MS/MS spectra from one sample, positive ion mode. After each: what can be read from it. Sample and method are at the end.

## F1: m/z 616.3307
strong (>30%): 101.070 [C4H9N2O+] 132.100 182.129 183.113 200.140 228.133 [C10H18N3O3+] 241.080 [C10H13N2O5+] 243.133 339.170 371.192 [C16H27N4O6+] 477.991 540.009 558.012
medium (5-30%): 115.085 128.070 [C6H10NO2+] 129.103 [C6H13N2O+] 173.088 183.143 197.126 210.123 [C10H16N3O2+] 211.107 [C10H15N2O3+] 212.104 213.089 230.112 258.107 338.179 356.191 373.959 389.204 [C21H29N2O5+] 393.966 413.981 455.986 468.224 598.314 [C26H44N7O9+ (loss of H2O)] 599.321 [C26H45N7O9+•] 616.328 [precursor]
Assignment: Likely formula C26H45N7O10 ([M+H]+, ion C26H46N7O10+). This scan alone may not settle the call. Eluted at 153 s.
Ranked candidates for C26H45N7O10 [M+H]+: CC(C)CC(NC(=O)C(CCC(=O)O)NC(=O)C(CCC(N)=O)NC(=O)C(NC(=O)C(N)CCC(N)=O)C(C)C)C(=O)O (in silico) 0.12; CCC(C)C(NC(=O)C(CCC(=O)O)NC(=O)C(CCC(N)=O)NC(=O)C(NC(=O)C(N)CCC(N)=O)C(C)C)C(=O)O (in silico) 0.03; other 0.85

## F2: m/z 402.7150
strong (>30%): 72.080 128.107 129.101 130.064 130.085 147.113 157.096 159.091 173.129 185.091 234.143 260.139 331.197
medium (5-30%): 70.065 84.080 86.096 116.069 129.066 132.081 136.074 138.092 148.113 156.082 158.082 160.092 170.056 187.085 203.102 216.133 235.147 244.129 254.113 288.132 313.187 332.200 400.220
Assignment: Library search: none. No formula scored well. By mass alone: 159.091 C10H11N2+, 132.081 C9H10N+, 128.107 C7H14NO+, 116.069 C5H10NO2+, 86.096 C5H12N+, 84.080 C5H10N+, 72.080 C4H10N+, 70.065 C4H8N+. Eluted at 156 s.

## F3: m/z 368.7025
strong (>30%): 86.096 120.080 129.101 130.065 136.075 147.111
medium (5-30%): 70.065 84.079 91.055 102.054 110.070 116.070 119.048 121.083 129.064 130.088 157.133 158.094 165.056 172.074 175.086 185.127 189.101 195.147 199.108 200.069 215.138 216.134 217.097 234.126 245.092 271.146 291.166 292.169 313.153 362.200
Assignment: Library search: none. No formula scored well. By mass alone: 157.133 C8H17N2O+, 147.111 C6H15N2O2+, 130.065 C9H8N+, 120.080 C8H10N+, 116.070 C5H10NO2+, 102.054 C4H8NO2+, 91.055 C7H7+, 86.096 C5H12N+, 84.079 C5H10N+, 70.065 C4H8N+. Eluted at 156 s.

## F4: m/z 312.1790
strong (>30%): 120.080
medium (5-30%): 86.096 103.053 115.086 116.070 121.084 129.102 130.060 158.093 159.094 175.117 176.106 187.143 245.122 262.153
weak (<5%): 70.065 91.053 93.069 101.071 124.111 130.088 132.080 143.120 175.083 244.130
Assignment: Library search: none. No formula scored well. By mass alone: 129.102 C6H13N2O+, 120.080 C8H10N+, 116.070 C5H10NO2+, 115.086 C5H11N2O+, 103.053 C8H7+, 86.096 C5H12N+. Eluted at 157 s.

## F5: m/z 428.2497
strong (>30%): 129.101 [C6H13N2O+] 157.097 [C7H13N2O2+] 214.117 [C9H16N3O3+]
medium (5-30%): 70.065 [C4H8N+] 72.081 [C4H10N+] 86.096 [C5H12N+] 110.072 116.069 [C5H10NO2+] 120.080 [C8H10N+] 130.104 143.117 [C7H15N2O+] 158.099 171.112 [C8H15N2O2+] 213.122 [C10H17N2O3+] 242.146 [C6H20N5O5+ (loss of C13H14O)] 267.180 285.193 313.186 [C14H25N4O4+ (loss of C5H9NO2)]
weak (<5%): 117.072 136.074 155.084 173.091 183.148 [C10H19N2O+] 268.179 286.196
Assignment: [M+H]+ of C19H33N5O6; a weak lead is CC(C)C(NC(=O)CN)C(=O)NCC(=O)NC(C(=O)N1CCCC1C(=O)O)C(C)C or something close to it. Eluted at 159 s.
Ranked candidates for C19H33N5O6 [M+H]+: CC(C)C(NC(=O)CN)C(=O)NCC(=O)NC(C(=O)N1CCCC1C(=O)O)C(C)C 0.59; other 0.41

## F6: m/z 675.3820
strong (>30%): 169.097 [C8H13N2O2+] 414.273 [C24H36N3O3+] 675.382 [precursor]
medium (5-30%): 116.069 [C5H10NO2+] 128.070 [C6H10NO2+] 129.102 [C6H13N2O+] 136.074 141.104 145.062 [C8H7N3+•] 156.077 173.092 [C7H13N2O3+] 181.096 [C9H13N2O2+] 189.087 213.122 [C10H17N2O3+] 215.143 [C15H19O+] 234.121 240.169 [C12H22N3O2+] 246.184 [C16H24NO+] 262.122 [C18H16NO+] 268.166 269.175 [C16H21N4+] 315.134 316.166 317.215 354.172 359.170 360.176 382.211 [C22H28N3O3+] 415.272 416.278 430.212 [C17H30N6O7+•] 658.354 [C32H48N7O8+ (loss of NH3)]
weak (<5%): 130.065 [C9H8N+] 313.114 436.259 571.324 [C29H43N6O6+ (loss of C3H8N2O2)]
Assignment: Likely formula C32H50N8O8 ([M+H]+, ion C32H51N8O8+). Eluted at 161 s.
Ranked candidates for C32H50N8O8 [M+H]+: CC(NC(=O)C1CCCN1C(=O)C(Cc1ccccc1)NC(=O)C(N)CC(N)=O)C(=O)NC(C(=O)NC(CCCCN)C(=O)O)C(C)C (in silico) 0.22; other 0.78

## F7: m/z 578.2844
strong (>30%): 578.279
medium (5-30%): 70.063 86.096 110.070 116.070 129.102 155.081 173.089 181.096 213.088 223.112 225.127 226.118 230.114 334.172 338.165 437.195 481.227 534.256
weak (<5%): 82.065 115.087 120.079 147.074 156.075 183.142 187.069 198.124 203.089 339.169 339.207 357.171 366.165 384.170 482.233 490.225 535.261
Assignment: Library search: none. No formula scored well. By mass alone: 116.070 C5H10NO2+, 115.087 C5H11N2O+, 86.096 C5H12N+, 82.065 C5H8N+, 70.063 C4H8N+. Eluted at 161 s.

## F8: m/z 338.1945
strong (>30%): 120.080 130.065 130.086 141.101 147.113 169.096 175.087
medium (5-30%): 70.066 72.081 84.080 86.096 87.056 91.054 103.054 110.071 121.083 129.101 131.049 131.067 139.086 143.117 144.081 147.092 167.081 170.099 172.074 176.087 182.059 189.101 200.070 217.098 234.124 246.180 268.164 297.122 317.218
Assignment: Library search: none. No formula scored well. By mass alone: 144.081 C10H10N+, 130.065 C9H8N+, 120.080 C8H10N+, 103.054 C8H7+, 91.054 C7H7+, 86.096 C5H12N+, 84.080 C5H10N+, 72.081 C4H10N+, 70.066 C4H8N+. Eluted at 162 s.

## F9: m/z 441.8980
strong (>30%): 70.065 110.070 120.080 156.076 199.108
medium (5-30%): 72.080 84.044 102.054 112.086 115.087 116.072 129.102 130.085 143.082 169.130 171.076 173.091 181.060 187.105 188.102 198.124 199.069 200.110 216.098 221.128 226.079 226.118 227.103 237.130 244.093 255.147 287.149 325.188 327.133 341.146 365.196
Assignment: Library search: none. No formula scored well. By mass alone: 129.102 C6H13N2O+, 120.080 C8H10N+, 115.087 C5H11N2O+, 102.054 C4H8NO2+, 84.044 C4H6NO+, 72.080 C4H10N+, 70.065 C4H8N+. Eluted at 164 s.

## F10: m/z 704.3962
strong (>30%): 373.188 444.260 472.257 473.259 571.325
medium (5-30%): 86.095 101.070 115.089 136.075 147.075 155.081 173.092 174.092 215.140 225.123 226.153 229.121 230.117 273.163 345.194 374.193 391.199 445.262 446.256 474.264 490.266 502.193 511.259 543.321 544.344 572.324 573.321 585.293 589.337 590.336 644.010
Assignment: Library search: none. No formula scored well. By mass alone: 147.075 C5H11N2O3+, 101.070 C4H9N2O+. Eluted at 164 s.

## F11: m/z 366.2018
strong (>30%): 136.075 [C8H10NO+] 173.127 [C8H17N2O2+ (loss of C10H11NO3)]
medium (5-30%): 70.067 72.081 [C4H10N+] 82.067 84.045 [C4H6NO+] 84.080 [C5H10N+] 86.096 [C5H12N+] 101.069 110.070 [C5H8N3+] 116.071 [C5H10NO2+] 119.047 120.080 [C8H10N+] 121.083 128.107 [C7H14NO+] 129.101 [C6H13N2O+] 155.117 [C8H15N2O+] 173.092 [C7H13N2O3+ (loss of C11H15NO2)] 187.148 [C14H19+ (loss of C4H9N3O5)] 201.118 207.113 [C11H15N2O2+ (loss of C7H13NO3)] 209.136 212.118 217.135 237.131 255.142
Assignment: Likely formula C18H27N3O5 ([M+H]+, ion C18H28N3O5+). Eluted at 164 s.
Ranked candidates for C18H27N3O5 [M+H]+: Ala-Tyr-Leu, CC(C)CC(NC(=O)C(Cc1ccc(O)cc1)NC(=O)C(C)N)C(=O)O 0.05; Ala-Tyr-Ile, CCC(C)C(NC(=O)C(Cc1ccc(O)cc1)NC(=O)C(C)N)C(=O)O 0.04; Tyr-Ala-Leu, CC(C)CC(NC(=O)C(C)NC(=O)C(N)Cc1ccc(O)cc1)C(=O)O 0.04; other 0.87

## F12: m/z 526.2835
strong (>30%): 217.118 [C9H17N2O4+] 294.107 [C13H16N3O5+] 314.172
medium (5-30%): 70.065 [C4H8N+] 116.069 120.081 [C8H10N+] 126.054 [C6H8NO2+] 129.101 [C6H13N2O+] 136.076 [C8H10NO+] 141.065 [C6H9N2O2+] 143.081 [C6H11N2O2+] 143.120 147.075 [C5H11N2O3+] 155.081 [C7H11N2O2+] 157.096 [C7H13N2O2+] 169.133 [C9H17N2O+] 173.091 [C7H13N2O3+] 185.165 [C10H21N2O+] 187.107 [C8H15N2O3+] 189.087 [C7H13N2O4+] 195.116 [C15H15+] 199.104 [C4H15N4O5+] 212.105 [C14H14NO+] 213.123 [C10H17N2O3+] 215.140 218.123 220.109 225.122 [C11H17N2O3+] 235.154 237.090 [C16H13O2+] 266.111 [C12H16N3O4+] 269.128 [C16H17N2O2+] 295.106 315.178 365.180 [C17H25N4O5+ (loss of C7H15NO3)] 366.181
Assignment: Ion formula probably C24H40N5O8+. This ion alone may not settle the call. Eluted at 165 s.

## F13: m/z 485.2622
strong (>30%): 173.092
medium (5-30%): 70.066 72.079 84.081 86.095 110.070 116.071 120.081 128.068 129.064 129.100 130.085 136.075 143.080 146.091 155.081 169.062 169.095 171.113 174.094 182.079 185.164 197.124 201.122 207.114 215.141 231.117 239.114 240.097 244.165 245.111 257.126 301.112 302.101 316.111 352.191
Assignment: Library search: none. No formula scored well. By mass alone: 146.091 C5H12N3O2+, 120.081 C8H10N+, 116.071 C5H10NO2+, 86.095 C5H12N+, 84.081 C5H10N+, 72.079 C4H10N+, 70.066 C4H8N+. Eluted at 166 s.

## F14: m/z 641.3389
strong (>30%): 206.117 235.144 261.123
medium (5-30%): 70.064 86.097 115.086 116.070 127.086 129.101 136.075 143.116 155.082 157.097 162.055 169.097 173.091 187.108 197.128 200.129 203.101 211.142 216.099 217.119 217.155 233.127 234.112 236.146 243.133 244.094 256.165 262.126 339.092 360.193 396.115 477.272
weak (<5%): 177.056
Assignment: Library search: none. No formula scored well. By mass alone: 116.070 C5H10NO2+, 115.086 C5H11N2O+, 70.064 C4H8N+. Eluted at 167 s.

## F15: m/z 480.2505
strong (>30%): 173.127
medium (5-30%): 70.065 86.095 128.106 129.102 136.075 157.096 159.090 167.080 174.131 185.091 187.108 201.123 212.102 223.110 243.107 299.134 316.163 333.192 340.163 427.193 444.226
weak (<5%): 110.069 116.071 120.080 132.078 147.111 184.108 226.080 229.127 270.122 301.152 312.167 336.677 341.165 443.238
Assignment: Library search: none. No formula scored well. By mass alone: 86.095 C5H12N+, 70.065 C4H8N+. Eluted at 170 s.

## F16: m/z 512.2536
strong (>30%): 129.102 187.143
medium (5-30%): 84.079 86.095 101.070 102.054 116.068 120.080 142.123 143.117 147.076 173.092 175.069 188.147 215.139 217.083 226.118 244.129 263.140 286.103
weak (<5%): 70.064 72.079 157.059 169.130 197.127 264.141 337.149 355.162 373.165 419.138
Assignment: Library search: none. No formula scored well. By mass alone: 142.123 C8H16NO+, 120.080 C8H10N+, 102.054 C4H8NO2+, 101.070 C4H9N2O+, 86.095 C5H12N+, 84.079 C5H10N+. Eluted at 172 s.

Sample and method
Organism or sample type: Acinonyx jubatus
Mass spectrometer: maXis
Study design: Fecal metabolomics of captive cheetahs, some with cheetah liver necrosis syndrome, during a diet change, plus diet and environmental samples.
Sample metadata: material: feces; treatment: Special Beef diet; health: healthy
Data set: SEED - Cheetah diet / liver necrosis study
